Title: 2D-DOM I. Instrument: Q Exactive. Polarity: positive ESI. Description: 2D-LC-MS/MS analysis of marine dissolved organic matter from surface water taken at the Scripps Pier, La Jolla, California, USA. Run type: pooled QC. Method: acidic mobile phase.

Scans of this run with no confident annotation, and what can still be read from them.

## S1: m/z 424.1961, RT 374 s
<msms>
  <peak m_z="159.081" rel="209" label="C11H11O+"/>
  <peak m_z="269.118" rel="226"/>
  <peak m_z="283.133" rel="244" label="C18H19O3+"/>
  <peak m_z="285.149" rel="219" label="C18H21O3+"/>
  <peak m_z="287.129" rel="216" label="C17H19O4+"/>
  <peak m_z="297.149" rel="267" label="C19H21O3+"/>
  <peak m_z="301.145" rel="382" label="C18H21O4+"/>
  <peak m_z="311.128" rel="291" label="C19H19O4+"/>
  <peak m_z="315.159" rel="207"/>
  <peak m_z="329.139" rel="435" label="C19H21O5+ (C2H9NO3 lost)"/>
  <peak m_z="343.154" rel="615" label="C20H23O5+ (CH7NO3 lost)"/>
  <peak m_z="343.191" rel="279"/>
  <peak m_z="347.150" rel="264" label="C19H23O6+ (C2H7NO2 lost)"/>
  <peak m_z="357.134" rel="326" label="C20H21O6+ (CH9NO2 lost)"/>
  <peak m_z="361.165" rel="531" label="C20H25O6+ (CH5NO2 lost)"/>
  <peak m_z="371.145" rel="480"/>
  <peak m_z="371.190" rel="323"/>
  <peak m_z="375.143" rel="436"/>
  <peak m_z="389.156" rel="999"/>
  <peak m_z="389.206" rel="409"/>
  <peak m_z="407.170" rel="873"/>
  <peak m_z="424.202" rel="225" label="precursor"/>
</msms>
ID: Ion C21H30NO8+, likely [M+NH4]+ of C21H26O8; structure open.

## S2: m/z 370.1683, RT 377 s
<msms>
  <peak m_z="81.071" rel="88" label="C6H9+"/>
  <peak m_z="84.045" rel="743" label="C4H6NO+"/>
  <peak m_z="85.065" rel="88" label="C5H9O+"/>
  <peak m_z="94.066" rel="186" label="C6H8N+"/>
  <peak m_z="109.065" rel="164" label="C7H9O+"/>
  <peak m_z="117.055" rel="81" label="C5H9O3+"/>
  <peak m_z="127.076" rel="125" label="C7H11O2+"/>
  <peak m_z="128.053" rel="999" label="C6H10NS+"/>
  <peak m_z="184.079" rel="117" label="C9H14NOS+"/>
  <peak m_z="229.123" rel="100" label="C15H17O2+"/>
  <peak m_z="257.118" rel="96" label="C16H17O3+"/>
  <peak m_z="275.128" rel="122" label="C16H19O4+ (C2H9NOS lost)"/>
  <peak m_z="289.144" rel="135" label="C17H21O4+ (CH7NOS lost)"/>
  <peak m_z="293.139" rel="84" label="C16H21O5+ (C2H7NS lost)"/>
  <peak m_z="303.123" rel="104"/>
  <peak m_z="307.154" rel="145" label="C17H23O5+ (CH5NS lost)"/>
  <peak m_z="317.138" rel="107"/>
  <peak m_z="321.134" rel="137"/>
  <peak m_z="335.149" rel="248"/>
  <peak m_z="335.186" rel="92"/>
  <peak m_z="353.160" rel="198"/>
  <peak m_z="370.164" rel="150"/>
</msms>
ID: Ion C18H28NO5S+, likely [M+H]+ of C18H27NO5S; structure open. A better scan would help confirm this.

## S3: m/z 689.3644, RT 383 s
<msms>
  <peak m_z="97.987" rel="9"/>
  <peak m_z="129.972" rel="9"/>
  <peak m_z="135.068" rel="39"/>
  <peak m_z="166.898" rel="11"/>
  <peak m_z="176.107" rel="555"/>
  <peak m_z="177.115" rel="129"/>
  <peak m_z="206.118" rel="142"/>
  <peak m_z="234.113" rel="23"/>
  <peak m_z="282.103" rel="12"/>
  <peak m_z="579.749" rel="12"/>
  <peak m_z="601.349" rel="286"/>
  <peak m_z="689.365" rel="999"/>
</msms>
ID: Ranked ion formulas (unconfirmed): C36H53N2O11+ 0.28. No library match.

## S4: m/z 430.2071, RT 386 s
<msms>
  <peak m_z="81.034" rel="636" label="C5H5O+"/>
  <peak m_z="152.057" rel="179"/>
  <peak m_z="173.096" rel="74" label="C12H13O+"/>
  <peak m_z="186.129" rel="74" label="C13H16N+"/>
  <peak m_z="188.057" rel="90" label="C7H10NO5+"/>
  <peak m_z="206.067" rel="999" label="C7H12NO6+"/>
  <peak m_z="257.118" rel="87"/>
  <peak m_z="261.113" rel="74"/>
  <peak m_z="275.129" rel="83"/>
  <peak m_z="289.144" rel="76" label="C17H21O4+"/>
  <peak m_z="303.123" rel="125" label="C17H19O5+"/>
  <peak m_z="317.139" rel="121" label="C18H21O5+"/>
  <peak m_z="321.134" rel="86" label="C17H21O6+"/>
  <peak m_z="335.149" rel="140" label="C18H23O6+ (C2H9NO3 lost)"/>
  <peak m_z="345.134" rel="88" label="C19H21O6+ (CH11NO3 lost)"/>
  <peak m_z="349.127" rel="73"/>
  <peak m_z="349.165" rel="101" label="C19H25O6+ (CH7NO3 lost)"/>
  <peak m_z="353.160" rel="87" label="C18H25O7+ (C2H7NO2 lost)"/>
  <peak m_z="363.144" rel="167" label="C19H23O7+ (CH9NO2 lost)"/>
  <peak m_z="377.157" rel="107"/>
  <peak m_z="381.155" rel="156" label="C19H25O8+ (CH7NO lost)"/>
  <peak m_z="395.170" rel="198"/>
</msms>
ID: The ion is C20H32NO9+. A better scan would help confirm this.

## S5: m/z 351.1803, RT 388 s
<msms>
  <peak m_z="105.070" rel="337" label="C8H9+"/>
  <peak m_z="135.081" rel="342" label="C9H11O+"/>
  <peak m_z="145.101" rel="401" label="C11H13+"/>
  <peak m_z="157.101" rel="389" label="C12H13+"/>
  <peak m_z="173.096" rel="401" label="C12H13O+"/>
  <peak m_z="185.097" rel="389" label="C13H13O+"/>
  <peak m_z="199.112" rel="346" label="C14H15O+"/>
  <peak m_z="203.106" rel="437"/>
  <peak m_z="213.127" rel="383" label="C15H17O+"/>
  <peak m_z="227.106" rel="333"/>
  <peak m_z="231.101" rel="360" label="C14H15O3+"/>
  <peak m_z="231.139" rel="329" label="C15H19O2+"/>
  <peak m_z="259.133" rel="375" label="C16H19O3+ (C3H8O3 lost)"/>
  <peak m_z="269.154" rel="348" label="C18H21O2+ (CH6O4 lost)"/>
  <peak m_z="273.113" rel="415" label="C16H17O4+ (C3H10O2 lost)"/>
  <peak m_z="273.149" rel="350" label="C17H21O3+ (C2H6O3 lost)"/>
  <peak m_z="287.165" rel="393" label="C18H23O3+ (CH2O2 + H2O lost)"/>
  <peak m_z="315.160" rel="510" label="C19H23O4+ (2 H2O lost)"/>
  <peak m_z="319.119" rel="378"/>
  <peak m_z="333.133" rel="399"/>
  <peak m_z="333.170" rel="674" label="C19H25O5+ (H2O lost)"/>
  <peak m_z="351.180" rel="999" label="precursor"/>
</msms>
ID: Ion C19H27O6+, likely [M+H]+ of C19H26O6; structure open.
Structure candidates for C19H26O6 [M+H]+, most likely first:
0.19 eurycomalide A, CC1CC(O)C(O)C2(C)C1=CC(=O)C1(C)C3C(=O)OC(C3C)C(O)C21
0.03 Paecilomycine A, C=C1CC2OC(=O)C(C)C2C(C)(CC(=O)O)C1CCC(C)=CC(=O)O
0.78 none of these

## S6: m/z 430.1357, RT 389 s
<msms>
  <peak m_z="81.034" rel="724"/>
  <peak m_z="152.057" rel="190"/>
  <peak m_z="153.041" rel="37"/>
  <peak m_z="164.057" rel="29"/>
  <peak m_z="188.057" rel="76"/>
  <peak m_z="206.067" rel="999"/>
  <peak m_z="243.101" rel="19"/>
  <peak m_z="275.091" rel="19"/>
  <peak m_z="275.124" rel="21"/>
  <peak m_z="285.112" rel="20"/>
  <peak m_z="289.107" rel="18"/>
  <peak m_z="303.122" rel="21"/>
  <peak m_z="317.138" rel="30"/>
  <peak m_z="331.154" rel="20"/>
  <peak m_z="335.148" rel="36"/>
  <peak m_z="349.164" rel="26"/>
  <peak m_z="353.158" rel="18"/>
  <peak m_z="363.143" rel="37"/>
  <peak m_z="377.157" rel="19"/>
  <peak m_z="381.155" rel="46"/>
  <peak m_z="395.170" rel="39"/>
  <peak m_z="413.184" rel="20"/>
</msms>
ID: By mass alone: 81.034 C5H5O+. Formula: undetermined. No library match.

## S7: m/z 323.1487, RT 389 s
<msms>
  <peak m_z="119.086" rel="308" label="C9H11+"/>
  <peak m_z="123.081" rel="274" label="C8H11O+"/>
  <peak m_z="149.096" rel="291" label="C10H13O+"/>
  <peak m_z="157.101" rel="358" label="C12H13+"/>
  <peak m_z="159.116" rel="286" label="C12H15+"/>
  <peak m_z="161.096" rel="341" label="C11H13O+"/>
  <peak m_z="175.111" rel="280" label="C12H15O+"/>
  <peak m_z="185.097" rel="333" label="C13H13O+"/>
  <peak m_z="199.112" rel="368" label="C14H15O+"/>
  <peak m_z="203.106" rel="434"/>
  <peak m_z="217.122" rel="561" label="C14H17O2+"/>
  <peak m_z="231.101" rel="305"/>
  <peak m_z="231.137" rel="281"/>
  <peak m_z="245.118" rel="646" label="C15H17O3+ (C2H6O3 lost)"/>
  <peak m_z="259.134" rel="345" label="C16H19O3+ (CH2O2 + H2O lost)"/>
  <peak m_z="263.127" rel="367"/>
  <peak m_z="277.144" rel="307" label="C16H21O4+ (CH2O2 lost)"/>
  <peak m_z="287.164" rel="350"/>
  <peak m_z="291.128" rel="330"/>
  <peak m_z="305.139" rel="503" label="C17H21O5+ (H2O lost)"/>
  <peak m_z="305.174" rel="382"/>
  <peak m_z="323.148" rel="999" label="precursor"/>
</msms>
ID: Ion C17H23O6+, likely [M+H]+ of C17H22O6; structure open.

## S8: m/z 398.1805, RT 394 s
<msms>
  <peak m_z="229.122" rel="289" label="C15H17O2+"/>
  <peak m_z="257.118" rel="321" label="C16H17O3+"/>
  <peak m_z="275.129" rel="283" label="C16H19O4+"/>
  <peak m_z="285.112" rel="257" label="C17H17O4+"/>
  <peak m_z="285.149" rel="305" label="C18H21O3+"/>
  <peak m_z="289.144" rel="320" label="C17H21O4+"/>
  <peak m_z="303.123" rel="477" label="C17H19O5+ (C2H9NO3 lost)"/>
  <peak m_z="303.159" rel="370" label="C18H23O4+ (CH5NO4 lost)"/>
  <peak m_z="317.139" rel="402" label="C18H21O5+ (CH7NO3 lost)"/>
  <peak m_z="317.175" rel="488"/>
  <peak m_z="321.134" rel="296" label="C17H21O6+ (C2H7NO2 lost)"/>
  <peak m_z="331.122" rel="312"/>
  <peak m_z="331.151" rel="327"/>
  <peak m_z="335.149" rel="510" label="C18H23O6+ (CH5NO2 lost)"/>
  <peak m_z="345.132" rel="284"/>
  <peak m_z="345.170" rel="847"/>
  <peak m_z="349.128" rel="580" label="C18H21O7+ (CH7NO lost)"/>
  <peak m_z="349.166" rel="367"/>
  <peak m_z="363.143" rel="707"/>
  <peak m_z="363.181" rel="999"/>
  <peak m_z="381.149" rel="591"/>
  <peak m_z="381.198" rel="420"/>
</msms>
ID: Ion C19H28NO8+, likely [M+NH4]+ of C19H24O8; structure open.
